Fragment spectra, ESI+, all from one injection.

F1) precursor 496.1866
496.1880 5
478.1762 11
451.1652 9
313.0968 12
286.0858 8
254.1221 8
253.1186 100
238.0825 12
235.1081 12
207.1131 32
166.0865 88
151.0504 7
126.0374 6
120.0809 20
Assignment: Neutral losses: H2O to 478.1762. Low-mass fragments fit 120.0809 C8H10N+. RT = 1.9 min

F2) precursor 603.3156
603.3153 16 precursor
504.2464 5 C24H34N5O7+ loss of C5H9NO
407.1930 12 C19H27N4O6+
360.1922 5 C19H26N3O4+
261.1238 6 C14H17N2O3+
245.1333 5
244.1296 100 C10H18N3O4+
233.1289 4 C13H17N2O2+
227.1030 5
197.1288 14 C10H17N2O2+
169.1338 7 C9H17N2O+
147.0767 13 C5H11N2O3+
136.0759 9 C8H10NO+
129.1024 5 C6H13N2O+
Assignment: [M+H]+ of C29H42N6O8; probably CC(C)C(N)C(=O)N1CCCC1C(=O)NC(Cc1ccc(O)cc1)C(=O)N1CCCC1C(=O)NC(CCC(N)=O)C(=O)O or a near isomer. Estimated probability 0.77. RT = 1.9 min.
Structure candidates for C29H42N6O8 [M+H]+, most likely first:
CC(C)C(N)C(=O)N1CCCC1C(=O)NC(Cc1ccc(O)cc1)C(=O)N1CCCC1C(=O)NC(CCC(N)=O)C(=O)O 77%
not listed 23%

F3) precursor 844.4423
844.4423 73 precursor
603.3187 16
602.3156 100
584.3052 16
456.2097 19
438.1990 11
376.2198 32
328.1509 22
310.1404 13
275.1718 9
258.1453 10
230.1139 9
227.1030 27
199.1079 7 C9H15N2O3+
Assignment: Ion formula probably C36H62N9O14+. Estimated probability 0.68. RT = 1.9 min

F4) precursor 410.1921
297.1086 63 C13H17N2O6+
279.0979 15 C13H15N2O5+
262.0716 9 C13H12NO5+
251.1035 11 C12H15N2O4+
229.1188 80 C10H17N2O4+
201.1236 100 C9H17N2O3+
183.1132 51 C9H15N2O2+
182.0815 58 C9H12NO3+
165.0549 25 C9H9O3+
157.1338 12 C8H17N2O+
136.0759 36 C8H10NO+
129.1025 35 C6H13N2O+
120.0810 16 C8H10N+
110.0715 19 C5H8N3+
Assignment: [M+H]+ of C19H27N3O7; a weak lead is Ile-Asp-Tyr, CCC(C)C(N)C(=O)NC(CC(=O)O)C(=O)NC(Cc1ccc(O)cc1)C(=O)O or something close to it. Likely class: Polypeptides. Estimated probability 0.51. RT = 1.9 min

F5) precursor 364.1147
364.1147 100 precursor
346.1042 7 C16H16N3O6+ loss of H2O
317.1137 2
231.0605 2
230.0565 33 C11H8N3O3+ (*n1c2cc(=O)ccc-2cc2c(=O)[nH]c(=O)[nH]c21)
221.0927 1
201.1237 2
130.0654 2 C9H8N+
129.1025 3 C6H13N2O+
120.0809 2 C8H10N+
117.0549 1
110.0715 2 C5H8N3+
Assignment: [M+H]+ of C16H17N3O7, probably 8-Hydroxy-5-deazaflavin, O=c1ccc2cc3c(=O)[nH]c(=O)[nH]c3n(CC(O)C(O)C(O)CO)c-2c1. Estimated probability 0.78. RT = 1.9 min.
Structure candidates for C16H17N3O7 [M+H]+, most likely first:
8-Hydroxy-5-deazaflavin, O=c1ccc2cc3c(=O)[nH]c(=O)[nH]c3n(CC(O)C(O)C(O)CO)c-2c1 78%
not listed 22%

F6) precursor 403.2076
403.2081 62 precursor
385.1976 14 C18H29N2O7+ loss of H2O
367.1869 12 C18H27N2O6+ loss of 2 H2O
349.1760 5 C18H25N2O5+ loss of 3 H2O
319.1657 28 C17H23N2O4+ loss of CH8O4
244.1183 52 C11H18NO5+
241.1550 12 C12H21N2O3+
226.1076 6 C11H16NO4+
213.0162 11
208.0972 6 C11H14NO3+
195.1496 5 C11H19N2O+
136.0620 100
129.1024 8 C6H13N2O+
120.0809 6 C8H10N+
Assignment: Ion C18H31N2O8+, likely [M+H]+ of C18H30N2O8; structure open. A better scan would help confirm this. Estimated probability 0.82. RT = 1.9 min

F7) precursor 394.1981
394.1979 21 precursor
376.1868 7 C19H26N3O5+ loss of H2O
294.1818 34 C15H24N3O3+
248.0922 4 C13H14NO4+
231.1497 13 C14H19N2O+
220.0973 30 C12H14NO3+
211.1080 7 C10H15N2O3+
197.0923 4 C9H13N2O3+
147.1131 100 C6H15N2O2+
136.0760 4
130.0865 50 C6H12NO2+
129.1025 16 C6H13N2O+
120.0810 39 C8H10N+
110.0715 9 C5H8N3+
Assignment: [M+H]+ of C19H27N3O6; a weak lead is NCCCCC(NC(=O)C(Cc1ccccc1)NC(=O)CCC(=O)O)C(=O)O or something close to it. Likely class: Carboxylic acids and derivatives. Estimated probability 0.63. RT = 2.0 min.
Structure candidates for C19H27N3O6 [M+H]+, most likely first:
NCCCCC(NC(=O)C(Cc1ccccc1)NC(=O)CCC(=O)O)C(=O)O 63%
NC(CCCCNC(=O)C(Cc1ccccc1)NC(=O)CCC(=O)O)C(=O)O (in silico) 5%
not listed 32%

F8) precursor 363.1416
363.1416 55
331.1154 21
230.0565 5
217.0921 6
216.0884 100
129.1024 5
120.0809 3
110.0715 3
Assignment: Neutral losses: CH4O to 331.1154. RT = 2.0 min

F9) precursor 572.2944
326.1718 4 C15H24N3O5+
245.0775 4
229.1187 15 C10H17N2O4+
216.1432 6
215.1395 100 C10H19N2O3+
209.0924 6 C10H13N2O3+
201.1237 5 C9H17N2O3+
129.1024 6 C6H13N2O+
118.0865 12 C5H12NO2+
110.0715 4 C5H8N3+
Assignment: Ion C25H42N5O10+, likely [M+H]+ of C25H41N5O10; structure open. Estimated probability 0.89. RT = 2.0 min

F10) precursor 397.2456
397.2455 9 precursor
380.1458 8
364.6778 6
326.2083 5 C16H28N3O4+ loss of C3H5NO
282.1817 45 C14H24N3O3+
229.1551 20 C11H21N2O3+
211.1444 18 C11H19N2O2+
183.1495 6 C10H19N2O+
169.0974 100 C8H13N2O2+
141.1024 39 C7H13N2O+
129.1024 11 C6H13N2O+
120.0810 12 C8H10N+
116.0708 26 C5H10NO2+
110.0715 12 C5H8N3+
Assignment: Ion formula probably C19H33N4O5+. Estimated probability 0.57. RT = 2.0 min

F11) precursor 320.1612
320.1611 6 precursor
303.1343 6 C16H19N2O4+ loss of NH3
263.1394 23 C14H19N2O3+ loss of C2H3NO
205.0973 3
188.0708 8 C11H10NO2+
166.0865 5 C9H12NO2+
156.0852 3
155.0817 60 C7H11N2O2+
129.1024 5 C6H13N2O+
128.0901 3
127.0868 100 C6H11N2O+
120.0810 9 C8H10N+
Assignment: [M+H]+ of C16H21N3O4; probably Gly-Pro-Phe, NCC(=O)N1CCCC1C(=O)NC(Cc1ccccc1)C(=O)O or a near isomer. Likely class: Polypeptides. Estimated probability 0.74. RT = 2.0 min.
Structure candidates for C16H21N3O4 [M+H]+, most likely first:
Gly-Pro-Phe, NCC(=O)N1CCCC1C(=O)NC(Cc1ccccc1)C(=O)O 74%
not listed 26%

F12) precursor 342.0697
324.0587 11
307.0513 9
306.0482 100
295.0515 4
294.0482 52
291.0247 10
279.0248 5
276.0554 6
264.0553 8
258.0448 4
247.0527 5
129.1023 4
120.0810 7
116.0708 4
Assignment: Neutral losses: H2O to 324.0587, 2 H2O to 306.0482. Low-mass fragments fit 120.0810 C8H10N+. Formula candidates: C17H10F2N3O3+ 0.45. RT = 2.1 min

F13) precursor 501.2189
501.2189 8 precursor
354.1668 9 C16H24N3O6+
326.1715 8 C15H24N3O5+
259.0928 95 C10H15N2O6+
241.0822 65 C10H13N2O5+
225.1237 41 C11H17N2O3+
213.0873 12 C9H13N2O4+
197.1287 100 C10H17N2O2+
148.0606 72 C5H10NO4+
136.0758 7 C8H10NO+
130.0500 31 C5H8NO3+
129.1024 14 C6H13N2O+
110.0714 8 C5H8N3+
102.0551 89 C4H8NO2+
Assignment: Ion C21H33N4O10+, likely [M+H]+ of C21H32N4O10; structure open. Estimated probability 0.88. RT = 2.1 min.
Structure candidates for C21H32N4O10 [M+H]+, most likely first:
CC(C)CC(NC(=O)C1CCC(=O)N1)C(=O)NC(CCC(=O)O)C(=O)NC(CCC(=O)O)C(=O)O (in silico) 8%
CCC(C)C(NC(=O)C1CCC(=O)N1)C(=O)NC(CCC(=O)O)C(=O)NC(CCC(=O)O)C(=O)O (in silico) 7%
not listed 85%

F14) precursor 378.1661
378.1666 9 precursor
343.1294 20 C18H19N2O5+ loss of H2O + NH3
301.1187 23 C16H17N2O4+ loss of C2H7NO2
297.0536 6
264.1429 7
263.1394 60 C14H19N2O3+
213.0872 36 C9H13N2O4+
196.0606 10 C9H10NO4+
186.0958 6
185.0923 100 C8H13N2O3+
167.0817 11 C8H11N2O2+
166.0865 18 C9H12NO2+
125.0711 6 C6H9N2O+
120.0809 31 C8H10N+
Assignment: [M+H]+ of C18H23N3O6; a weak lead is Asp-Pro-Phe, NC(CC(=O)O)C(=O)N1CCCC1C(=O)NC(Cc1ccccc1)C(=O)O or something close to it. Estimated probability 0.53. RT = 2.1 min.
Structure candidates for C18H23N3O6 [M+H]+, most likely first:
Asp-Pro-Phe, NC(CC(=O)O)C(=O)N1CCCC1C(=O)NC(Cc1ccccc1)C(=O)O 53%
not listed 47%

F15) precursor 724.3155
508.2413 18
438.2072 13
437.2036 100
419.1931 15
332.1606 19
314.1503 31 C17H20N3O3+
288.1195 18
253.1186 34
235.1081 20 C12H15N2O3+
217.0822 25
185.0923 37 C8H13N2O3+
167.0817 24 C8H11N2O2+
157.0974 13 C7H13N2O2+
120.0809 27 C8H10N+
Assignment: Ion C31H46N7O13+, likely [M+H]+ of C31H45N7O13; structure open. Estimated probability 0.88. RT = 2.2 min.
Structure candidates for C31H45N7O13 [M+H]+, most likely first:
CC(NC(=O)C(CCC(=O)O)NC(=O)C(N)CO)C(=O)N1CCCC1C(=O)NC(CO)C(=O)NC(Cc1ccccc1)C(=O)NC(CO)C(=O)O (in silico) 16%
CC(NC(=O)C(CO)NC(=O)C(N)CCC(=O)O)C(=O)N1CCCC1C(=O)NC(CO)C(=O)NC(Cc1ccccc1)C(=O)NC(CO)C(=O)O (in silico) 4%
not listed 80%

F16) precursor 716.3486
475.2233 13
474.2202 100
456.2095 42
328.1508 60
310.1401 8
300.1558 6
248.1244 90
231.0981 12
230.1138 17
227.1029 53
199.1080 13 C9H15N2O3+
147.0766 14 C5H11N2O3+
130.0500 6 C5H8NO3+
129.1024 11 C6H13N2O+
Assignment: Ion formula probably C30H50N7O13+. Estimated probability 0.68. RT = 2.2 min

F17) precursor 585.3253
585.3253 50 precursor
486.2566 72 C21H36N5O8+ loss of C5H9NO
472.2408 25 C20H34N5O8+
438.2715 22
410.2766 16
371.1930 20 C16H27N4O6+
355.1616 15 C15H23N4O6+
339.2031 44
325.1874 27
226.1189 100 C10H16N3O3+
197.1287 26 C10H17N2O2+
169.1337 20 C9H17N2O+
148.0606 24 C5H10NO4+
101.0711 55 C4H9N2O+
Assignment: [M+H]+ of C26H44N6O9; a weak lead is CC(C)CC(NC(=O)C(CCC(N)=O)NC(=O)C1CCCN1C(=O)C(N)C(C)C)C(=O)NC(CCC(=O)O)C(=O)O or something close to it. Estimated probability 0.52. RT = 2.2 min.
Structure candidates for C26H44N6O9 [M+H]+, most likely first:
CC(C)CC(NC(=O)C(CCC(N)=O)NC(=O)C1CCCN1C(=O)C(N)C(C)C)C(=O)NC(CCC(=O)O)C(=O)O 22%
CCC(C)C(NC(=O)C(CCC(N)=O)NC(=O)C1CCCN1C(=O)C(N)C(C)C)C(=O)NC(CCC(=O)O)C(=O)O (in silico) 4%
not listed 74%

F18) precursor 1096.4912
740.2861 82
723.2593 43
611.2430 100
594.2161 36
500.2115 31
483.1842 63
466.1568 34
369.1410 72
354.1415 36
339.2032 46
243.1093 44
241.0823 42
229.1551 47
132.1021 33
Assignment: Low-mass fragments fit 132.1021 C6H14NO2+. RT = 2.2 min

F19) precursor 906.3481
906.3483 30 precursor
888.3380 34 C38H50N9O16+ loss of H2O
741.2694 29
640.2217 49
612.2274 16
404.1933 25
386.1827 42
374.1195 15
267.1091 17
245.0771 16
239.1142 27 C10H15N4O3+
227.0665 10
221.1035 9 C10H13N4O2+
110.0714 100 C5H8N3+
Assignment: Ion C38H52N9O17+, likely [M+H]+ of C38H51N9O17; structure open. Estimated probability 0.82. RT = 2.2 min

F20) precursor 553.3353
553.3352 8 precursor
343.1981 4 C15H27N4O5+
310.2130 3
245.1332 5
244.1295 100 C10H18N3O4+
227.1029 4
211.1444 13 C11H19N2O2+
183.1495 5 C10H19N2O+
147.0766 11 C5H11N2O3+
Assignment: [M+H]+ of C26H44N6O7; a weak lead is CC(C)CC(N)C(=O)N1CCCC1C(=O)NC(C(=O)N1CCCC1C(=O)NC(CCC(N)=O)C(=O)O)C(C)C or something close to it. Estimated probability 0.54. RT = 2.2 min.
Structure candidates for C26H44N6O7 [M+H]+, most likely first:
CC(C)CC(N)C(=O)N1CCCC1C(=O)NC(C(=O)N1CCCC1C(=O)NC(CCC(N)=O)C(=O)O)C(C)C 54%
CCC(C)C(N)C(=O)N1CCCC1C(=O)NC(C(=O)N1CCCC1C(=O)NC(CCC(N)=O)C(=O)O)C(C)C (in silico) 7%
not listed 39%

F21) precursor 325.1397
325.1397 24 precursor
308.1326 6
307.1293 61 C15H19N2O5+ loss of H2O
289.1187 4 C15H17N2O4+ loss of 2 H2O
226.1552 5
192.0852 5
191.0818 100 C10H11N2O2+
189.9954 5
183.0591 3
175.0869 4
129.1024 4 C6H13N2O+
Assignment: [M+H]+ of C15H20N2O6; best candidate, uncertain: Quinoxalinedione + 2Methyl +, Cc1cc2[nH]c(=O)c(=O)n(CC(O)C(O)C(O)CO)c2cc1C. Estimated probability 0.57. RT = 2.2 min.
Structure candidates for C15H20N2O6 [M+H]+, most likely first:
Quinoxalinedione + 2Methyl +, Cc1cc2[nH]c(=O)c(=O)n(CC(O)C(O)C(O)CO)c2cc1C 57%
CC1NC(=O)c2ccccc2N(CC(O)C(O)C(O)CO)C1=O 4%
Cc1cc2[nH]c(=O)c(=O)[nH]c2c(CC(O)C(O)C(O)CO)c1C 4%
not listed 35%

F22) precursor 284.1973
284.1973 98 precursor
267.1132 31
266.1867 5 C14H24N3O2+ loss of H2O
256.2023 6 C13H26N3O2+ loss of CO
249.1026 11
243.1905 6
243.1344 7
242.1867 84 C12H24N3O2+ loss of C2H2O
226.1638 7
225.1601 100 C12H21N2O2+ loss of C2H5NO
224.1762 7 C12H22N3O+ loss of C2H4O2
197.1287 11 C10H17N2O2+ loss of C4H9NO
132.1021 6 C6H14NO2+
126.0915 8 C7H12NO+
Assignment: Ion formula probably C14H26N3O3+. Estimated probability 0.53. RT = 2.2 min

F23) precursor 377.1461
377.1458 100 precursor
359.1353 6 C17H19N4O5+ loss of H2O
244.0915 4
243.0879 59 C12H11N4O2+ (*n1c2nc(=O)[nH]c(=O)c-2nc2cc(C)c(C)cc21)
Assignment: [M+H]+ of C17H20N4O6, probably Riboflavin, Cc1cc2nc3c(=O)[nH]c(=O)nc-3n(CC(O)C(O)C(O)CO)c2cc1C. Estimated probability 0.90. RT = 2.3 min.
Structure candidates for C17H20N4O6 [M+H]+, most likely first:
Riboflavin, Cc1cc2nc3c(=O)[nH]c(=O)nc-3n(CC(O)C(O)C(O)CO)c2cc1C 90%
not listed 10%

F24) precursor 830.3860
604.2661 16
603.2630 100
585.2519 17
496.2786 8
470.2255 36
452.2151 8
442.2303 12
397.2086 6
371.1566 50
353.1462 16
325.1517 10
284.1245 9
256.1295 16
200.1393 7 C9H18N3O2+
Assignment: Ion formula probably C34H56N9O15+. Estimated probability 0.61. RT = 2.3 min

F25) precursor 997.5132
997.5111 17 precursor
685.3506 19
684.3477 91
657.3543 6
656.3526 40
571.2629 25
476.2617 10
475.2138 10
474.2104 100
446.2152 16
363.1781 21
346.1514 18
314.1715 36
266.1251 15 C11H16N5O3+
Assignment: Ion C46H69N12O13+, likely [M+H]+ of C46H68N12O13; structure open. Estimated probability 0.73. RT = 2.3 min.
Structure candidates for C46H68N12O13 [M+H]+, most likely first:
CC(C)CC(NC(=O)C1CCCN1C(=O)C(CCC(N)=O)NC(=O)C(Cc1cnc[nH]1)NC(=O)C1CCCN1C(=O)C1CCC(=O)N1)C(=O)N1CCCC1C(=O)N1CCCC1C(=O)NC(C(=O)O)C(C)O (in silico) 8%
CCC(C)C(NC(=O)C1CCCN1C(=O)C(CCC(N)=O)NC(=O)C(Cc1cnc[nH]1)NC(=O)C1CCCN1C(=O)C1CCC(=O)N1)C(=O)N1CCCC1C(=O)N1CCCC1C(=O)NC(C(=O)O)C(C)O (in silico) 3%
not listed 89%

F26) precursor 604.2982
604.3012 22 precursor
489.2351 100 C24H33N4O7+
461.2418 21
360.1926 35 C19H26N3O4+
326.1718 83 C15H24N3O5+
261.1239 78 C14H17N2O3+
245.1140 24 C10H17N2O5+
233.1290 49 C13H17N2O2+
227.1032 55 C10H15N2O4+
197.1287 40 C10H17N2O2+
169.1338 31 C9H17N2O+
136.0760 33 C8H10NO+
129.1025 47 C6H13N2O+
116.0708 38 C5H10NO2+
Assignment: [M+H]+ of C29H41N5O9; a weak lead is beta-casochemotide-1, CC(C)C(NC(=O)C1CCCN1C(=O)C(N)Cc1ccc(O)cc1)C(=O)NC(CCC(=O)O)C(=O)N1CCCC1C(=O)O or something close to it. Estimated probability 0.51. RT = 2.4 min.
Structure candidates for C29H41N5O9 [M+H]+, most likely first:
beta-casochemotide-1, CC(C)C(NC(=O)C1CCCN1C(=O)C(N)Cc1ccc(O)cc1)C(=O)NC(CCC(=O)O)C(=O)N1CCCC1C(=O)O 34%
not listed 66%

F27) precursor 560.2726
560.2727 5 precursor
392.1823 13 C19H26N3O6+
316.1662 9 C17H22N3O3+
246.1175 5
245.1137 100 C10H17N2O5+
217.1340 6 C13H17N2O+
169.0975 22 C8H13N2O2+
141.1025 12 C7H13N2O+
120.0810 19 C8H10N+
Assignment: [M+H]+ of C27H37N5O8; probably CC(N)C(=O)N1CCCC1C(=O)NC(Cc1ccccc1)C(=O)N1CCCC1C(=O)NC(CCC(=O)O)C(=O)O or a near isomer. Likely class: Polypeptides. Estimated probability 0.78. RT = 2.4 min.
Structure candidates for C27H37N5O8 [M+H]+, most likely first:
CC(N)C(=O)N1CCCC1C(=O)NC(Cc1ccccc1)C(=O)N1CCCC1C(=O)NC(CCC(=O)O)C(=O)O 78%
not listed 22%

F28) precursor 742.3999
742.3994 54 precursor
643.3312 30 C28H47N6O11+ loss of C5H9NO
595.3467 19
567.3512 21
497.2805 17
496.2775 100
468.2825 57
397.2089 90
383.1930 67
369.2137 33
355.1986 17 C16H27N4O5+
284.1245 84
197.1287 16 C10H17N2O2+
169.1338 17 C9H17N2O+
Assignment: [M+H]+ of C33H55N7O12; a weak lead is CCC(C)C(NC(=O)C(CCC(=O)O)NC(=O)CNC(=O)C1CCCN1C(=O)C(N)C(C)C)C(=O)NC(C(=O)NC(CCC(=O)O)C(=O)O)C(C)C or something close to it. Estimated probability 0.53. RT = 2.4 min.
Structure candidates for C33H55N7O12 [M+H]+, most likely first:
CCC(C)C(NC(=O)C(CCC(=O)O)NC(=O)CNC(=O)C1CCCN1C(=O)C(N)C(C)C)C(=O)NC(C(=O)NC(CCC(=O)O)C(=O)O)C(C)C 53%
CC(C)CC(NC(=O)C(CCC(=O)O)NC(=O)CNC(=O)C1CCCN1C(=O)C(N)C(C)C)C(=O)NC(C(=O)NC(CCC(=O)O)C(=O)O)C(C)C (in silico) 3%
not listed 44%

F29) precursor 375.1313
375.1307 100 precursor
358.1231 8
357.1201 74 C17H17N4O5+ loss of H2O
343.0931 7
339.1093 23 C17H15N4O4+ loss of 2 H2O
285.0986 33 C14H13N4O3+ loss of C3H6O3
244.0914 6
243.0881 97 C12H11N4O2+
186.0197 6
129.1024 16 C6H13N2O+
120.0810 8 C8H10N+
116.0708 6 C5H10NO2+
115.0392 13 C5H7O3+
110.0715 6 C5H8N3+
Assignment: Ion formula probably C17H19N4O6+. Likely class: Pteridines and derivatives. Estimated probability 0.70. RT = 2.4 min.
Structure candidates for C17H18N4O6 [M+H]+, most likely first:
Vitamin B2 aldehyde, Cc1cc2nc3c(=O)[nH]c(=O)nc-3n(CC(O)C(O)C(O)C=O)c2cc1C 33%
Cc1cc2nc3c(=O)[nH]c(=O)nc-3n(CC3OC(O)C(O)C3O)c2cc1C 13%
not listed 54%

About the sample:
Species: Streptomyces sp.
MS platform: Q Exactive
Preparation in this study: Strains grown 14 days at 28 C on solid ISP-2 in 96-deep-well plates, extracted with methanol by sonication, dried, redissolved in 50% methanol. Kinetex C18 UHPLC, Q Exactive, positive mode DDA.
Run details: medium: ISP-2 agar; time: 14 days; extract: methanol; method: C18 reversed phase, positive mode DDA, Q Exactive; material: culture extract
Study: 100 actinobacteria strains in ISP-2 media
